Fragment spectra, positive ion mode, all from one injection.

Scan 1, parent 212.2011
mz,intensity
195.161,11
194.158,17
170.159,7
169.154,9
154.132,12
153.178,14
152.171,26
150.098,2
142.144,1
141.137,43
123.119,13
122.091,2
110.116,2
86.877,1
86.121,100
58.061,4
Tentative composition C13H26NO+. Much of the strong signal is not assigned to this ion. Observed at 1645 s.

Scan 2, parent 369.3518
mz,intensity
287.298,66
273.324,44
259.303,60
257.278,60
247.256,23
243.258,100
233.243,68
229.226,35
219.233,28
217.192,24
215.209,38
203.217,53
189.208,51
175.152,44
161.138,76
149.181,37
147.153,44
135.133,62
Composition C27H45+; not identified further. This scan alone may not settle the call. Much of the strong signal is not assigned to this ion. Observed at 1652 s.

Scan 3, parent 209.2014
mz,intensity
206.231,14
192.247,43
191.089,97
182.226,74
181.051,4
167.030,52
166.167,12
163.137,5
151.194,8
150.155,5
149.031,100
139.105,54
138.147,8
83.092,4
Composition C13H25N2+; not identified further. This scan alone may not settle the call. Observed at 1654 s.

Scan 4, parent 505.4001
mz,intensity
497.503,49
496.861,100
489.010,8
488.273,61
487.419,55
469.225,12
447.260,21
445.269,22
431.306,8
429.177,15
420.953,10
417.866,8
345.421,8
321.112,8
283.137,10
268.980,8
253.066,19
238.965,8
Tentative composition C30H53N2O4+. This scan alone may not settle the call. Observed at 1660 s.

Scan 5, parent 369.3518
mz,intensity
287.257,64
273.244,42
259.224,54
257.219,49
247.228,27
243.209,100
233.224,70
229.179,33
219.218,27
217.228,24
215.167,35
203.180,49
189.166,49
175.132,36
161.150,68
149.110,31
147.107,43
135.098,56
Tentative composition C27H45+. This scan alone may not settle the call. Much of the strong signal is not assigned to this ion. Observed at 1662 s.

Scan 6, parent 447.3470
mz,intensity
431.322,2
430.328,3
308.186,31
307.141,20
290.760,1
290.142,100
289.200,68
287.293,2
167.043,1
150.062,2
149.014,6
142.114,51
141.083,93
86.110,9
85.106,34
Tentative composition C28H47O4+. This scan alone may not settle the call. Much of the strong signal is not assigned to this ion. Observed at 1666 s.

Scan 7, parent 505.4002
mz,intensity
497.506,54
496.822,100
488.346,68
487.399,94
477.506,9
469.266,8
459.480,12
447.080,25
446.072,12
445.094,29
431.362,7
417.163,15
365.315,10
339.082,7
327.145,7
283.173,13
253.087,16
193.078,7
Tentative composition C30H53N2O4+. This scan alone may not settle the call. Observed at 1669 s.

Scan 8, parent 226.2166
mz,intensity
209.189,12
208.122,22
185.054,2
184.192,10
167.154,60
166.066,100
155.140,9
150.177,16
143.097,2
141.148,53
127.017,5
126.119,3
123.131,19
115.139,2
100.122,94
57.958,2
Tentative composition C14H28NO+. This scan alone may not settle the call. Observed at 1670 s.

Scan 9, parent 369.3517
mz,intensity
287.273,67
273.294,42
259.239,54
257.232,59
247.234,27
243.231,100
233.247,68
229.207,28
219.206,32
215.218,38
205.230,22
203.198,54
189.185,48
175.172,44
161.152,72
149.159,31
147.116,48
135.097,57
Tentative composition C27H45+. This scan alone may not settle the call. Much of the strong signal is not assigned to this ion. Observed at 1672 s.

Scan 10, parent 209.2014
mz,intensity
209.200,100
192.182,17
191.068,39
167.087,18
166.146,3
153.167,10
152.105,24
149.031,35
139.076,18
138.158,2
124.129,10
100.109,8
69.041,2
Composition C13H25N2+; not identified further. This scan alone may not settle the call. Observed at 1672 s.

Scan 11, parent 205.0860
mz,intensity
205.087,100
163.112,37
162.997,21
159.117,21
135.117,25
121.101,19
Composition C12H13O3+; not identified further. This scan alone may not settle the call. Observed at 1672 s.

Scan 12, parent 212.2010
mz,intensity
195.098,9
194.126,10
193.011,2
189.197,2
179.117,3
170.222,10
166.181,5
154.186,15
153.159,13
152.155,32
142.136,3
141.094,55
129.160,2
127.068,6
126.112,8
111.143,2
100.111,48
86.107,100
Tentative composition C13H26NO+. Observed at 1677 s.

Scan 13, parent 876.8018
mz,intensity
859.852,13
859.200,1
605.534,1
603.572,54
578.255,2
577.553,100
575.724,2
Composition C55H106NO6+; not identified further. This scan alone may not settle the call. Observed at 1679 s.

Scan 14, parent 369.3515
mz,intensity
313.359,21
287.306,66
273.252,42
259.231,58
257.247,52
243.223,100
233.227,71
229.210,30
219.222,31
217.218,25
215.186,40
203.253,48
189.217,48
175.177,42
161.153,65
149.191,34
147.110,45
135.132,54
Tentative composition C27H45+. This scan alone may not settle the call. Much of the strong signal is not assigned to this ion. Observed at 1682 s.

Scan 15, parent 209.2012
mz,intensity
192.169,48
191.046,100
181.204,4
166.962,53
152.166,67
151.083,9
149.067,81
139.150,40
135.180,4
Composition C13H25N2+; not identified further. This scan alone may not settle the call. Observed at 1686 s.

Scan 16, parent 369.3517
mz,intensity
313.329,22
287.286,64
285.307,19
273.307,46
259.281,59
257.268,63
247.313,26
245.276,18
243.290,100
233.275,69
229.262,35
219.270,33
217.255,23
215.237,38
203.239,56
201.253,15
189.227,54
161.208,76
Composition C27H45+; not identified further. This scan alone may not settle the call. Much of the strong signal is not assigned to this ion. Observed at 1693 s.

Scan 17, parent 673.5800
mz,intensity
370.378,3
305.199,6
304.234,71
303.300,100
Tentative composition C45H76NaO2+. What was isolated is the M+2 isotope of that ion. Observed at 1700 s.

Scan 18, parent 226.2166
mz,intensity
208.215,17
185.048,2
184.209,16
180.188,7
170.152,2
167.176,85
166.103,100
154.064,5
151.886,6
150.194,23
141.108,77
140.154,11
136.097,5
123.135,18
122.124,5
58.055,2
Tentative composition C14H28NO+. This scan alone may not settle the call. Observed at 1700 s.

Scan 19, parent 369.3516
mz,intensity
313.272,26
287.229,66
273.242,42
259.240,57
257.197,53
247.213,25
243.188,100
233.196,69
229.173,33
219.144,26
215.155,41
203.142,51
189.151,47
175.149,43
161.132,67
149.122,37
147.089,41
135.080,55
Composition C27H45+; not identified further. This scan alone may not settle the call. Much of the strong signal is not assigned to this ion. Observed at 1702 s.

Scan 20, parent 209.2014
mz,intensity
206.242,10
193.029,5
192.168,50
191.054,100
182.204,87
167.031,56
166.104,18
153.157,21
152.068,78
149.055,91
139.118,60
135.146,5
Composition C13H25N2+; not identified further. This scan alone may not settle the call. Observed at 1702 s.

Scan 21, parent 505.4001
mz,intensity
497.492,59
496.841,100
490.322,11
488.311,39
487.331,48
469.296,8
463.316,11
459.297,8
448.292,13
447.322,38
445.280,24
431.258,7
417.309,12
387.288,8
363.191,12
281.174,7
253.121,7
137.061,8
Tentative composition C30H53N2O4+. This scan alone may not settle the call. Observed at 1703 s.

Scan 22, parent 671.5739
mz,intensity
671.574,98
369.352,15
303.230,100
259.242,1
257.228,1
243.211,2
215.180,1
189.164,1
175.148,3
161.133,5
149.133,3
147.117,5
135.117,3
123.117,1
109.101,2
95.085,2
Tentatively the lipid CE 18:2 (C45H76O2, [M+Na]+). Estimated probability 0.58. Observed at 1705 s.
Peak assignments: 671.574 C45H76NaO2+ (precursor) | 369.352 C27H45+ | 303.230 C18H32NaO2+ | 161.133 C12H17+ | 147.117 C11H15+

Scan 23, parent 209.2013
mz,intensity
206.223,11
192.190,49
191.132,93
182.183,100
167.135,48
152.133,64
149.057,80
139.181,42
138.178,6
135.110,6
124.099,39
Composition C13H25N2+; not identified further. This scan alone may not settle the call. Observed at 1713 s.

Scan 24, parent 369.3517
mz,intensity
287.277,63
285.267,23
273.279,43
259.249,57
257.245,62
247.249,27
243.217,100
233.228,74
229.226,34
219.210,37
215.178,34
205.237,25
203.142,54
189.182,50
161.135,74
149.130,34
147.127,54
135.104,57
Tentative composition C27H45+. This scan alone may not settle the call. Much of the strong signal is not assigned to this ion. Observed at 1714 s.

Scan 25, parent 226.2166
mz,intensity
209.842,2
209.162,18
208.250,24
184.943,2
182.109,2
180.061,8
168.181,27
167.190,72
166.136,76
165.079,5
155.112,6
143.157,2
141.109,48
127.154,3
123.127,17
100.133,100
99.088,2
Tentative composition C14H28NO+. This scan alone may not settle the call. Observed at 1720 s.

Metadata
Acquired on: LTQ Velos ETD
Study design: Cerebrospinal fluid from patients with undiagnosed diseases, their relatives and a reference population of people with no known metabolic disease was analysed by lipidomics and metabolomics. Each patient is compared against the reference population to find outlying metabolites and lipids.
Run type: pooled QC
Method: LC-MS/MS lipidomics, positive mode
Study: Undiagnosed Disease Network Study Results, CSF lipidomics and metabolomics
